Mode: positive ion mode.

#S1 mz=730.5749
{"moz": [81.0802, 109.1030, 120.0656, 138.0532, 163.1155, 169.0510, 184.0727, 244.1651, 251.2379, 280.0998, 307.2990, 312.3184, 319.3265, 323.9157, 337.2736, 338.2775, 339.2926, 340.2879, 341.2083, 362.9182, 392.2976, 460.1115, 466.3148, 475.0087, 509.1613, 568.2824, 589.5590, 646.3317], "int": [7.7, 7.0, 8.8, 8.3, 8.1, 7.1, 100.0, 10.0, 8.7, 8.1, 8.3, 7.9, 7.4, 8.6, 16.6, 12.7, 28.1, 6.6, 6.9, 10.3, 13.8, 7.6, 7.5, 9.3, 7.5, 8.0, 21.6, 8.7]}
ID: Losses from the precursor: C2H8NO4P to 589.5590. Main product ions: 589.5590 C39H73O3+, 392.2976 C27H38NO+, 337.2736 C21H37O3+. Ion formula probably C41H81NO7P+. Class: Glycerophospholipids. Observed at 377 s.

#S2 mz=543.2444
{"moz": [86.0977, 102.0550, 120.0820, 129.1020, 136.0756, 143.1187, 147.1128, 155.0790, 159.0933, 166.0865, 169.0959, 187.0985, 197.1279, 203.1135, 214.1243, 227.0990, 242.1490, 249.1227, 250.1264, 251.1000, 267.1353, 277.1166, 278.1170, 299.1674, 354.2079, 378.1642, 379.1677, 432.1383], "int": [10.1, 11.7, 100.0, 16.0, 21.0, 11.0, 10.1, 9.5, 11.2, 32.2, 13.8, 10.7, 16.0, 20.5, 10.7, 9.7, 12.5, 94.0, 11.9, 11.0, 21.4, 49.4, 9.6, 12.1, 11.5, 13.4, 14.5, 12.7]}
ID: Fragments: 267.1353 C13H19N2O4+, 249.1227 C13H17N2O3+, 203.1135 C7H15N4O3+, 166.0865 C9H12NO2+, 136.0756 C8H10NO+, 120.0820 C8H10N+. Ion formula probably C27H35N4O8+. Observed at 216 s.

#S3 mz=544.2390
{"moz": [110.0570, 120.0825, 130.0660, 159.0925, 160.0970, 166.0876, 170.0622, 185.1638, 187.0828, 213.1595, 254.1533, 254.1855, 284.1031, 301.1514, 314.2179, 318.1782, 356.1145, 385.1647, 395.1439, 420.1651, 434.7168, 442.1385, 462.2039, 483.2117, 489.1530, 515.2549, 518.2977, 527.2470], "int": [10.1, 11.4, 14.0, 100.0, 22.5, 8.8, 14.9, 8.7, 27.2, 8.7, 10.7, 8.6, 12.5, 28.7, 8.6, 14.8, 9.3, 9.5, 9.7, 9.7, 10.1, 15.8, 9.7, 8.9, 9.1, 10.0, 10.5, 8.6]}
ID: Likely formula C26H33N5O8 ([M+H]+, ion C26H34N5O8+). This scan alone may not settle the call. Observed at 251 s.

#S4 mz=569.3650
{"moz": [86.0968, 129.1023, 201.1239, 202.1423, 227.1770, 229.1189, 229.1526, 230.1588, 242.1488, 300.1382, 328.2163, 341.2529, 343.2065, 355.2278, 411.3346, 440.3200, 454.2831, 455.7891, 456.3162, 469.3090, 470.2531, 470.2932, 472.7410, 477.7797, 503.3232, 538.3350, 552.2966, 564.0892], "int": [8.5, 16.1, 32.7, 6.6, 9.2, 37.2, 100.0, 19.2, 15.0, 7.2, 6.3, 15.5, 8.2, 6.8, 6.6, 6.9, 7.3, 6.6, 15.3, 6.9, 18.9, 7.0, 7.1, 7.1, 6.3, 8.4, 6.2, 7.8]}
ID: Ion formula probably C27H49N6O7+. This scan alone may not settle the call. Observed at 275 s.

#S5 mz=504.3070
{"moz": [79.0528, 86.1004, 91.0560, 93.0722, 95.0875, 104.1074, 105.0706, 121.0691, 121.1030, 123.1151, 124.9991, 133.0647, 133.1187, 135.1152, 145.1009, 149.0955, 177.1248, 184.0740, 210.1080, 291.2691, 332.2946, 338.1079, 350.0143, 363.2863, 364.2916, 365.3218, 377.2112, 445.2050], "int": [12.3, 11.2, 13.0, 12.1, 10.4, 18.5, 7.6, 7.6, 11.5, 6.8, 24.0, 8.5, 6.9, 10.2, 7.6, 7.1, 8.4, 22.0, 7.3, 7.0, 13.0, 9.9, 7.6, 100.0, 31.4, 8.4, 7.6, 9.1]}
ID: Ion formula C25H47NO7P+; adduct and structure open. This scan alone may not settle the call. Observed at 399 s.

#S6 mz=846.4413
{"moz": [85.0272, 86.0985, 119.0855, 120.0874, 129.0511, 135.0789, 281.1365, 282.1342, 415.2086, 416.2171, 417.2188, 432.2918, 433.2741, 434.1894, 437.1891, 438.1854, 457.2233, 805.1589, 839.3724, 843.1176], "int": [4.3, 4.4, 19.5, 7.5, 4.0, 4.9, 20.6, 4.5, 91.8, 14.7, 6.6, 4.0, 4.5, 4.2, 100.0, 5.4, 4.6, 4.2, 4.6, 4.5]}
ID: Ion formula probably C48H64NO12+. Another ion of the same compound would help confirm this. Observed at 369 s.

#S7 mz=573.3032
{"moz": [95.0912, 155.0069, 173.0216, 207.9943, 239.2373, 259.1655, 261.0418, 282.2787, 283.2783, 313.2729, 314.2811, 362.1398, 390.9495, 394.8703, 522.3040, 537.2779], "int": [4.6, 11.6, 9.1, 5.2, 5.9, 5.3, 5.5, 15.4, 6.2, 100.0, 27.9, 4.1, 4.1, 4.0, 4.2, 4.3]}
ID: Tentatively the lipid LPI 16:0 (C25H49O12P, [M+H]+). This scan alone may not settle the call. Observed at 394 s.

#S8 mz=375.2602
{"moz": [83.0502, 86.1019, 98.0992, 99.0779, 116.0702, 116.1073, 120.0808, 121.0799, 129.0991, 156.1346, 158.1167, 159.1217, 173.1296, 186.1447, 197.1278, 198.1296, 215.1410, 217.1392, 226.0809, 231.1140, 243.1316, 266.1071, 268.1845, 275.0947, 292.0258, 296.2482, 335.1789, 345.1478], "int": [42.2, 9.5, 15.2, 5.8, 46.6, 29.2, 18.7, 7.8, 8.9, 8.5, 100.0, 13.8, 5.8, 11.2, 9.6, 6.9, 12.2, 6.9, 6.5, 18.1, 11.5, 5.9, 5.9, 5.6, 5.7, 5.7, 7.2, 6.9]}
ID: By mass alone: 120.0808 C8H10N+, 116.0702 C5H10NO2+, 83.0502 C5H7O+. Often a marker: 120.0808 (phenylalanine immonium); isomers are possible. Observed at 211 s.

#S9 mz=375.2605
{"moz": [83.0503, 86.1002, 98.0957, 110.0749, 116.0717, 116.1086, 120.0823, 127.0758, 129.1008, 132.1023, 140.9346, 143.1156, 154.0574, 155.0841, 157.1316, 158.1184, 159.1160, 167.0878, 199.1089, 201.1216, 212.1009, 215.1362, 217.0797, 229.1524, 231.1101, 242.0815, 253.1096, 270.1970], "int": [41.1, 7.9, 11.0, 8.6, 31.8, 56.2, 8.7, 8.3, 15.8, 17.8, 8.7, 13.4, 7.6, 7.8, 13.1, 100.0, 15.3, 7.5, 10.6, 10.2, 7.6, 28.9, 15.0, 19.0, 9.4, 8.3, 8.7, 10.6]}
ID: By mass alone: 158.1184 C8H16NO2+, 116.0717 C5H10NO2+, 83.0503 C5H7O+. Observed at 210 s.

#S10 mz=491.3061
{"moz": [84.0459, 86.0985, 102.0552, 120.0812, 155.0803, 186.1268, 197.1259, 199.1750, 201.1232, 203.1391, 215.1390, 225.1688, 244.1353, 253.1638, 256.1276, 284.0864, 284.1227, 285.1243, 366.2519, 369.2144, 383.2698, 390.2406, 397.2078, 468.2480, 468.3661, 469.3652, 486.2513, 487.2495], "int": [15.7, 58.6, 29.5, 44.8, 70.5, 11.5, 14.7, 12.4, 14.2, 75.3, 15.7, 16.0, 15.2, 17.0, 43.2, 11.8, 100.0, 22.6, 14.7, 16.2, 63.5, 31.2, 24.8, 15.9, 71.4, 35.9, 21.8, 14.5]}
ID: By mass alone: 120.0812 C8H10N+, 102.0552 C4H8NO2+. Often a marker: 120.0812 (phenylalanine immonium); isomers are possible. Observed at 237 s.

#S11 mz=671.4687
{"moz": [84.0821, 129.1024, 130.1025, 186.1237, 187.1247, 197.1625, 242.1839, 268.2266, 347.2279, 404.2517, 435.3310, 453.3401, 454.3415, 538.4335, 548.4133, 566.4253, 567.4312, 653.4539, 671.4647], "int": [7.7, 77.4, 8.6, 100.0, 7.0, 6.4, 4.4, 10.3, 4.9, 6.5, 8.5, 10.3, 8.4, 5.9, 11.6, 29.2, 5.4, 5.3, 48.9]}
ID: Fragments: 186.1237 C8H16N3O2+, 129.1024 C6H13N2O+. Likely formula C33H62N6O8 ([M+H]+, ion C33H63N6O8+). Observed at 356 s.

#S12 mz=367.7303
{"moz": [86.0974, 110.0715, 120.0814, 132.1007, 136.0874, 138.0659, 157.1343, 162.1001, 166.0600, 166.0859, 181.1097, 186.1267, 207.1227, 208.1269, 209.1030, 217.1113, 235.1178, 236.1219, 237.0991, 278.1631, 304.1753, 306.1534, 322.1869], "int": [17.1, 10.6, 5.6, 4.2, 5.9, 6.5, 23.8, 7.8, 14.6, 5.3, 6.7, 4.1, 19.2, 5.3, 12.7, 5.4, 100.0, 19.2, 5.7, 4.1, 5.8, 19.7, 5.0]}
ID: By mass alone: 157.1343 C8H17N2O+, 138.0659 C6H8N3O+, 86.0974 C5H12N+. Often a marker: 86.0974 (leucine or isoleucine immonium); isomers are possible. Observed at 221 s.

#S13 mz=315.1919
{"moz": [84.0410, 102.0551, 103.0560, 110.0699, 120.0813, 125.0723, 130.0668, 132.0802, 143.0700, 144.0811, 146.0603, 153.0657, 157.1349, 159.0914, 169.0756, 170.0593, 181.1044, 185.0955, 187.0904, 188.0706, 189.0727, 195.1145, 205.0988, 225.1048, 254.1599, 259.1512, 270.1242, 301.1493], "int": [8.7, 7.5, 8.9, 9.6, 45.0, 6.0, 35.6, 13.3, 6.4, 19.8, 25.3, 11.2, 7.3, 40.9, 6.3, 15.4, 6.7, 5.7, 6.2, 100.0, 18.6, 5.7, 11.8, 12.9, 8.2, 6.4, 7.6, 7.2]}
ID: By mass alone: 157.1349 C8H17N2O+, 120.0813 C8H10N+, 102.0551 C4H8NO2+. Often a marker: 120.0813 (phenylalanine immonium); isomers are possible. Observed at 213 s.

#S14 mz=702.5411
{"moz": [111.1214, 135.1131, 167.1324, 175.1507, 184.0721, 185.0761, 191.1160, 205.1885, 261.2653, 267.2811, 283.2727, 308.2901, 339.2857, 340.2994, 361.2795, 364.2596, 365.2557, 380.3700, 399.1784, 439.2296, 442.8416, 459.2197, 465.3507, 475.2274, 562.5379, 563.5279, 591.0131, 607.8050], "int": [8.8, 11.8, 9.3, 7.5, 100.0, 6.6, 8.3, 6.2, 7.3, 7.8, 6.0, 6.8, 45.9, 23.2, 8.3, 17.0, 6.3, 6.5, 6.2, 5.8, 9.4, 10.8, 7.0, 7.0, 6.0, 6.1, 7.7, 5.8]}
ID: Assigned ions: 364.2596 C18H39NO4P+, 340.2994 C24H38N+. Ion formula probably C39H77NO7P+. Class: Glycerophospholipids. Observed at 391 s.

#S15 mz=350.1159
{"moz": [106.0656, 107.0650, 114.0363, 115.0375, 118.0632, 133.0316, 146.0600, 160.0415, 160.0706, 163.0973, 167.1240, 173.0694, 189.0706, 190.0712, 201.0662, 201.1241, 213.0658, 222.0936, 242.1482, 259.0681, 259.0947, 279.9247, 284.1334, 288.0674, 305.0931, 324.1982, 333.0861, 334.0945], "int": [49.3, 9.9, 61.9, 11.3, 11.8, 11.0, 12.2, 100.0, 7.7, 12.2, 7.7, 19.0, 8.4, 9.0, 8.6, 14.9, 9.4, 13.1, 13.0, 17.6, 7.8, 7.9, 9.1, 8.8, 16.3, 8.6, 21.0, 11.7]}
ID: Peaks explained: 222.0936 C12H16NOS+, 146.0600 C9H8NO+, 114.0363 C5H8NS+, 106.0656 C7H8N+. Ion formula C16H20N3O4S+; adduct and structure open. Observed at 264 s.

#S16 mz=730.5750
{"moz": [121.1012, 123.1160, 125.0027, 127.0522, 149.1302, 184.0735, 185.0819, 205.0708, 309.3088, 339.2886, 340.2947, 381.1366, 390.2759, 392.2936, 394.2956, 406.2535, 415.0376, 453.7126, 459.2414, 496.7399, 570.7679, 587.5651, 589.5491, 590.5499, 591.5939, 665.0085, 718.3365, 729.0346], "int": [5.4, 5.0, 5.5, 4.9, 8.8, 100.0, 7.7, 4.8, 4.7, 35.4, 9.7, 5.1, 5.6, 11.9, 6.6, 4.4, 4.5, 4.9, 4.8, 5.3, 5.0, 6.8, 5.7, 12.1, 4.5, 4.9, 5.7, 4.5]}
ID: Assigned ions: 590.5499 C38H72NO3+, 394.2956 C23H40NO4+, 390.2759 C20H41NO4P+, 339.2886 C21H39O3+, 185.0819 C9H13O4+, 121.1012 C9H13+. Ion formula probably C41H81NO7P+. Class: Glycerophospholipids. Observed at 397 s.

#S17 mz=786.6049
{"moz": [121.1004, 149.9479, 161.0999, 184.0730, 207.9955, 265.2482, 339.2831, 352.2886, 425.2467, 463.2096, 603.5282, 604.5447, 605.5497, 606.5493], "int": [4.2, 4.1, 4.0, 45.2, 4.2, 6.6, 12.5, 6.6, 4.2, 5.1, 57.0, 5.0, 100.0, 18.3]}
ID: Ion formula probably C44H85NO8P+. Class: Glycerophospholipids. This scan alone may not settle the call. Observed at 391 s.

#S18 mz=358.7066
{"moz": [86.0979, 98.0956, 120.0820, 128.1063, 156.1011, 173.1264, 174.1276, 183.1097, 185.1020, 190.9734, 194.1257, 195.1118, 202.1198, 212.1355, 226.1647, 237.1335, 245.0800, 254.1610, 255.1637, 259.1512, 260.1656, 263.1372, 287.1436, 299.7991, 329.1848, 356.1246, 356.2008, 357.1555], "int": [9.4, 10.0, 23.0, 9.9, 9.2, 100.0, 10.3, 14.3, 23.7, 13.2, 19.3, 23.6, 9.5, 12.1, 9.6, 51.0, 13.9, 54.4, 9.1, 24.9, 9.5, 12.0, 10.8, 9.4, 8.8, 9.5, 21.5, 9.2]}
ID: By mass alone: 120.0820 C8H10N+, 98.0956 C6H12N+. Often a marker: 120.0820 (phenylalanine immonium); isomers are possible. Observed at 217 s.

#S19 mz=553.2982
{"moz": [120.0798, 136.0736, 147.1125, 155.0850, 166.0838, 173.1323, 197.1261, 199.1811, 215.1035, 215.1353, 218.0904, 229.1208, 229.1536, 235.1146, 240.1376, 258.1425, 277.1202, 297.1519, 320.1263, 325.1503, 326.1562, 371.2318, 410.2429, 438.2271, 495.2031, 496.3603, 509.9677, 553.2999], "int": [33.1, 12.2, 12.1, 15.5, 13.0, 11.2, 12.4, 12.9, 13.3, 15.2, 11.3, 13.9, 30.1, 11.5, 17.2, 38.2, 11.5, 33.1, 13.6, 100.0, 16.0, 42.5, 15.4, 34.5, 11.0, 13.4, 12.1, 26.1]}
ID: By mass alone: 173.1323 C13H17+, 147.1125 C6H15N2O2+. Observed at 215 s.

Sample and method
Species: Homo sapiens
Instrument: maXis
Study design: Longitudinal sputum samples from six adults with cystic fibrosis were collected over about a year through stable periods, exacerbations and antibiotic treatment. The study examines how the microbiome and metabolome change over time and across disease states.
Clinical group: cystic fibrosis
Material: sputum
Method: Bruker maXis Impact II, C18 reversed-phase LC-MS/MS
Extract: ethyl acetate and methanol
Dataset: Longitudinal CF Sputum Samples
Accession: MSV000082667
